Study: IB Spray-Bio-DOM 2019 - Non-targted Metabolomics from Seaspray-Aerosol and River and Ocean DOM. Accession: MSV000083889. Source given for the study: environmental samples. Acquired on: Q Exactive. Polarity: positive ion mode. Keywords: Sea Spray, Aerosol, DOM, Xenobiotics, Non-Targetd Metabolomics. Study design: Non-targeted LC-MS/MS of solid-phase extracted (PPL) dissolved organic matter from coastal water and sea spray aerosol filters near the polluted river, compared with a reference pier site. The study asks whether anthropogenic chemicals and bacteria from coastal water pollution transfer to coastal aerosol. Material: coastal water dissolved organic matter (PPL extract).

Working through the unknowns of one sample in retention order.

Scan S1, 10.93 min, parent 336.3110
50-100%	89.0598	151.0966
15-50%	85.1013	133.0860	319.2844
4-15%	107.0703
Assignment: Precursor loses NH3 to 319.2844. Likely Triethylene Glycol Monododecyl Ether, CCCCCCCCCCCCOCCOCCOCCO or a close isomer (C18H38O4, [M+NH4]+). Class: Organooxygen compounds. Confidence 0.72.
Possible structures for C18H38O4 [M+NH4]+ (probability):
- Triethylene Glycol Monododecyl Ether, CCCCCCCCCCCCOCCOCCOCCO, p=72%
- 2-[2-[2-(10-methylundecoxy)ethoxy]ethoxy]ethanol, CC(C)CCCCCCCCCOCCOCCOCCO, p=6%
- 2-[2-[2-(3-methylundecoxy)ethoxy]ethoxy]ethanol, CCCCCCCCC(C)CCOCCOCCOCCO, p=5%
- 2-[2-[2-(9-methylundecoxy)ethoxy]ethoxy]ethanol, CCC(C)CCCCCCCCOCCOCCOCCO, p=4%
- 2-[2-[2-(5-methylundecoxy)ethoxy]ethoxy]ethanol, CCCCCCC(C)CCCCOCCOCCOCCO, p=3%
- other, p=10%

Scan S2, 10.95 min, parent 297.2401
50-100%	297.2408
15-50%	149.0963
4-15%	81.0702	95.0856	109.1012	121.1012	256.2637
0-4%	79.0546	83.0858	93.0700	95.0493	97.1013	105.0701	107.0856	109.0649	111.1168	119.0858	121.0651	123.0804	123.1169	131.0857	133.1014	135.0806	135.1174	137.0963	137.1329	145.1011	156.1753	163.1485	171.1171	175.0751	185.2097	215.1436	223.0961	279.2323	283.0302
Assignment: Ion formula C16H34NaO3+; adduct and structure open. This ion alone may not settle the call.

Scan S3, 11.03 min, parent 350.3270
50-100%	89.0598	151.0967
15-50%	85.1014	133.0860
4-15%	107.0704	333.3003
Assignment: Tentatively 2-[2-(2-tridecoxyethoxy)ethoxy]ethanol, CCCCCCCCCCCCCOCCOCCOCCO or a related isomer (C19H40O4, [M+NH4]+). Class: Organooxygen compounds. Confidence 0.57.
Possible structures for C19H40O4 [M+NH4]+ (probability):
- 2-[2-(2-tridecoxyethoxy)ethoxy]ethanol, CCCCCCCCCCCCCOCCOCCOCCO, p=57%
- other, p=43%

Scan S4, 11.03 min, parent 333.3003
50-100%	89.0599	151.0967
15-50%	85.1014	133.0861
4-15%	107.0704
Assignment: Fragment formulas: 151.0967 C6H15O4+, 107.0704 C4H11O3+, 85.1014 C6H13+. Tentatively 2-[2-(2-tridecoxyethoxy)ethoxy]ethanol, CCCCCCCCCCCCCOCCOCCOCCO or a related isomer (C19H40O4, [M+H]+). Class: Organooxygen compounds. Confidence 0.62.
Possible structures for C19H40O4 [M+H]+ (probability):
- 2-[2-(2-tridecoxyethoxy)ethoxy]ethanol, CCCCCCCCCCCCCOCCOCCOCCO, p=62%
- 2-[2-[2-(11-methyldodecoxy)ethoxy]ethoxy]ethanol, CC(C)CCCCCCCCCCOCCOCCOCCO, p=4%
- other, p=34%

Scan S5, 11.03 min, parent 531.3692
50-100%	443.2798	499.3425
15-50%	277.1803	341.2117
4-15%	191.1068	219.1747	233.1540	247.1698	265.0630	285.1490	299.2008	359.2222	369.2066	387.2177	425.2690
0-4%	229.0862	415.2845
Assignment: Precursor loses CH4O to 499.3425. C32H51O6+; most likely C32H50O6 as [M+H]+. No structure assigned. Confidence 0.73.

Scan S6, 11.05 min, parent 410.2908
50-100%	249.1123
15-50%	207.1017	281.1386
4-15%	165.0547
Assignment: Tentative composition C23H40NO5+. A better scan would help confirm this. Some main peaks are unassigned, so the spectrum may be mixed.

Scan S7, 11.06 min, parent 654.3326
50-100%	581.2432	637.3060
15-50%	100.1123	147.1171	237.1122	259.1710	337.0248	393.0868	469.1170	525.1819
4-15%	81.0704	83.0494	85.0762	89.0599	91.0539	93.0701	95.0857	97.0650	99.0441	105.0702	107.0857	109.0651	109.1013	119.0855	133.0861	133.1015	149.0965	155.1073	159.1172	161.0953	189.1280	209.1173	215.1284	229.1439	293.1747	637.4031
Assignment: Precursor loses NH3 to 637.3060. Tentatively CC(C)(C)c1ccc(OP2(=O)OCC3(CO2)COP(=O)(Oc2ccc(C(C)(C)C)cc2C(C)(C)C)OC3)c(C(C)(C)C)c1 (C33H50O8P2, [M+NH4]+). Confidence 0.58.
Possible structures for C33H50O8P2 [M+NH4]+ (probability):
- CC(C)(C)c1ccc(OP2(=O)OCC3(CO2)COP(=O)(Oc2ccc(C(C)(C)C)cc2C(C)(C)C)OC3)c(C(C)(C)C)c1, p=58%
- other, p=42%

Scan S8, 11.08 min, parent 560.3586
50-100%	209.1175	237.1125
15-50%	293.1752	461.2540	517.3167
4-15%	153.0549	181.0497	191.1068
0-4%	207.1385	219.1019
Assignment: Fragment formulas: 517.3167 C30H45O7+, 293.1752 C17H25O4+, 237.1125 C13H17O4+, 209.1175 C12H17O3+. Tentative composition C32H50NO7+. Confidence 0.77.

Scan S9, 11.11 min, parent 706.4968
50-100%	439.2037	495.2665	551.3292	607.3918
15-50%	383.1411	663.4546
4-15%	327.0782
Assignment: Tentative formulas, best first: C44H69NO4P+ (score 0.11, explains 100%).

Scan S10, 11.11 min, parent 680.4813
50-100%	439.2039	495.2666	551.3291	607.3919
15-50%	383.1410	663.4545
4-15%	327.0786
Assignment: Precursor loses NH3 to 663.4545. Fragments: 607.3919 C38H56O4P+, 551.3291 C34H48O4P+, 495.2666 C30H40O4P+, 439.2039 C26H32O4P+. Likely Tris(2,4-di-tert-butylphenyl)phosphate, CC(C)(C)c1ccc(OP(=O)(Oc2ccc(C(C)(C)C)cc2C(C)(C)C)Oc2ccc(C(C)(C)C)cc2C(C)(C)C)c(C(C)(C)C)c1 (C42H63O4P, [M+NH4]+). Class: Organic phosphoric acids and derivatives. Confidence 0.84.
Possible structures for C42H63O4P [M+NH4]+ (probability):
- Tris(2,4-di-tert-butylphenyl)phosphate, CC(C)(C)c1ccc(OP(=O)(Oc2ccc(C(C)(C)C)cc2C(C)(C)C)Oc2ccc(C(C)(C)C)cc2C(C)(C)C)c(C(C)(C)C)c1, p=84%
- other, p=16%

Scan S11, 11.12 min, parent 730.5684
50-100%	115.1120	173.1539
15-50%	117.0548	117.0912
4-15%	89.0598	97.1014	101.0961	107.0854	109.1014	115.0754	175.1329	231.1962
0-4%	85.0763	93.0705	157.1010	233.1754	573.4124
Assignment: C37H80NO12+; most likely C37H76O12 as [M+NH4]+. No structure assigned. Class: Organooxygen compounds. Confidence 0.89.
Possible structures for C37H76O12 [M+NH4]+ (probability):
- CCCCOCC(C)OCC(C)OCC(C)OCC(C)OCC(C)OCC(C)OCC(C)OCC(C)OCC(C)OCC(C)OCC(C)O, p=38%
- CCCCOC(C)COC(C)COC(C)COC(C)COC(C)COC(C)COC(C)COC(C)COC(C)COC(C)COC(C)CO, p=13%
- CCCCOCCCOCCCOCCCOCCCOCCCOCCCOCCCOCCCOCCCOCCCOCCCO, p=3%
- other, p=46%

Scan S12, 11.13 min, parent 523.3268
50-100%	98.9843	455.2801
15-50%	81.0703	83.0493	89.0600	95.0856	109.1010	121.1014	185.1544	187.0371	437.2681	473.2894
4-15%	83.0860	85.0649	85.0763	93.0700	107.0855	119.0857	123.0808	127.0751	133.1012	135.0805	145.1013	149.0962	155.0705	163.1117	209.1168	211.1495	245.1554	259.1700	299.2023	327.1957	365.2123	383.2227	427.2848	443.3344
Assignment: Ion formula C29H47O8+; adduct and structure open. A better scan would help confirm this. Confidence 0.95.
Possible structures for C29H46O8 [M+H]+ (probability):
- CCC(OC)C(C)C1OC1C(O)C(C)C=CC=C(C)C1OC(=O)CC(O)CCC(C)(O)C(=O)C=CC1C, p=31%
- other, p=69%

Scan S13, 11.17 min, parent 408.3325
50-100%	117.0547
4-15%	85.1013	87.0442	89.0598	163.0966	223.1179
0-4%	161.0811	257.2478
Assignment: Main product ions: 223.1179 C9H19O6+, 117.0547 C5H9O3+, 85.1013 C6H13+. Likely methyl 2-[2-[2-(2-dodecoxyethoxy)ethoxy]ethoxy]acetate, CCCCCCCCCCCCOCCOCCOCCOCC(=O)OC or a close isomer (C21H42O6, [M+NH4]+). Class: Carboxylic acids and derivatives. Confidence 0.73.
Possible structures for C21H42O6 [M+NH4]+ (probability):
- methyl 2-[2-[2-(2-dodecoxyethoxy)ethoxy]ethoxy]acetate, CCCCCCCCCCCCOCCOCCOCCOCC(=O)OC, p=73%
- other, p=27%

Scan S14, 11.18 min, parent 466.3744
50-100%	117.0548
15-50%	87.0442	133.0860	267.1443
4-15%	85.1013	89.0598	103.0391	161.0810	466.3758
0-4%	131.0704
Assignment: Tentatively CCCCCCCCCCCCCOCCOCCOCCOCCOCC(=O)OC or a related isomer (C24H48O7, [M+NH4]+). Class: Carboxylic acids and derivatives. Confidence 0.62.
Possible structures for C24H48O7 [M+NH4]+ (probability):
- CCCCCCCCCCCCCOCCOCCOCCOCCOCC(=O)OC, p=62%
- other, p=38%

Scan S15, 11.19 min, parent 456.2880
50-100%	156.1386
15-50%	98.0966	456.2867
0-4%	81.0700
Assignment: Tentative formulas, best first: C24H43NO5P+ (score 0.56, explains 93%). Under C24H43NO5P+: fragments: 156.1386 C9H18NO+, 98.0966 C6H12N+.

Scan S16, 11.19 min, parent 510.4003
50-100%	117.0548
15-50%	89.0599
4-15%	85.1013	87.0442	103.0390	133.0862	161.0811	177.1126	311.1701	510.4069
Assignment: Tentatively CCCCCCCCCCCCCOCCOCCOCCOCCOCCOCC(=O)OC or a related isomer (C26H52O8, [M+NH4]+). Class: Carboxylic acids and derivatives. Confidence 0.52.
Possible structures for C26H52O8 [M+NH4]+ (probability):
- CCCCCCCCCCCCCOCCOCCOCCOCCOCCOCC(=O)OC, p=52%
- other, p=48%
